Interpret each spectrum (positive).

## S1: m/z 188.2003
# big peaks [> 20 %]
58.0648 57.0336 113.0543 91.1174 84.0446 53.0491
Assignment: C11H26NO+; most likely C11H25NO as [M+H]+. No structure assigned. Retention time: 166 s. Collision energy 35.

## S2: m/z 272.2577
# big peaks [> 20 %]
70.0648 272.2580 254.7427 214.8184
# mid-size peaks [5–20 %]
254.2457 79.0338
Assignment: C16H34NO2+; most likely C16H33NO2 as [M+H]+. No structure assigned. Likely class: Fatty Acyls. The spectrum may be mixed. Retention time: 168 s. Collision energy 35.
Assigned peaks: 272.2580: precursor; 254.2457: C16H32NO+ loss of H2O; 70.0648: C4H8N+
Candidates, with the chance of each: delmopinol, CCCC(CCC)CCCC1COCCN1CCO as [M+H]+ (0.35); hept-6-enyl nonanoate, C=CCCCCCOC(=O)CCCCCCCC as [M+NH4]+ (0.05); other (0.60)

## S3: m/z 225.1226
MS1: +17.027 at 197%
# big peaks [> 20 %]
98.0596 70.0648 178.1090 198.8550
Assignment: C11H17N2O3+; most likely C11H16N2O3 as [M+H]+. No structure assigned. Retention time: 168 s. Collision energy 35.
Assigned peaks: 178.1090: C10H14N2O+•; 98.0596: C5H8NO+; 70.0648: C4H8N+

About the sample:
Organism: Homo sapiens
MS platform: Obitrap ID-X Tribrid
Sample: material: tibial bone; time: 790 days post-mortem; clinical group: deceased body donor; method: HILIC, positive ESI, metabolomics; decomposition stage: Skeletonised
Data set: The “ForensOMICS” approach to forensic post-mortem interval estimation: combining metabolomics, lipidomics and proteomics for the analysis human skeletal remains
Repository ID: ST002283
